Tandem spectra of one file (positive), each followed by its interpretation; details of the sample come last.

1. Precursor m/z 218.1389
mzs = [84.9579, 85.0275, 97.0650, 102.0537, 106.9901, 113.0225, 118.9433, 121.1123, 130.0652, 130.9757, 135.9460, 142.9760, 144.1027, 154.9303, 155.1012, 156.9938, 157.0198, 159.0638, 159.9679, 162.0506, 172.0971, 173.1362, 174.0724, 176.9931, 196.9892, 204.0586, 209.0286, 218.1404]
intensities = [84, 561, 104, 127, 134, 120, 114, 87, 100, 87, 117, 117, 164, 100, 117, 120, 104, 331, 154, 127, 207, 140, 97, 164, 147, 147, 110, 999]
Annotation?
Best ion formula, uncertain: C10H20NO4+. Observed at 48 s.

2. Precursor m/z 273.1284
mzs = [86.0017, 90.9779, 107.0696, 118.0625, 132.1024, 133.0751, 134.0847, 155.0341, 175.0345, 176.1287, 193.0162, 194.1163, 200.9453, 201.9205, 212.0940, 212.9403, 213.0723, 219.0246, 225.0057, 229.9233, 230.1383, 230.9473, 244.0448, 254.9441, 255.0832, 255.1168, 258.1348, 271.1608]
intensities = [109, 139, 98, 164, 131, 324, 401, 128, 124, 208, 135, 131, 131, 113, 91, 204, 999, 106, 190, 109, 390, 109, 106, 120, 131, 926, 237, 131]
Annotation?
Precursor loses H2O to 255.1168. Fragments with one fitting formula: 132.1024 C6H14NO2+. Observed at 46 s.

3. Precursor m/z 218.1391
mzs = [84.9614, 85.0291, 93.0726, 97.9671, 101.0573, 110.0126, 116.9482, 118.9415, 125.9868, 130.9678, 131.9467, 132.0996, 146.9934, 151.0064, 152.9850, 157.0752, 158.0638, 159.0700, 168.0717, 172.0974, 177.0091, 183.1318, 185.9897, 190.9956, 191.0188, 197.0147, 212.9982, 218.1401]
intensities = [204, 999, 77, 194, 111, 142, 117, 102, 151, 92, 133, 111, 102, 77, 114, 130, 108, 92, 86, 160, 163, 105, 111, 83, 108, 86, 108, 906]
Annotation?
Composition C10H20NO4+; not identified further. Observed at 46 s.

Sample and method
Organism: Homo sapiens
Acquired on: maXis 4G
Preparation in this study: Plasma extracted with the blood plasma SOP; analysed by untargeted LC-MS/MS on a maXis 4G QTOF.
Material: blood plasma
Clinical group: healthy
Project: Nobel twin study blood plasma
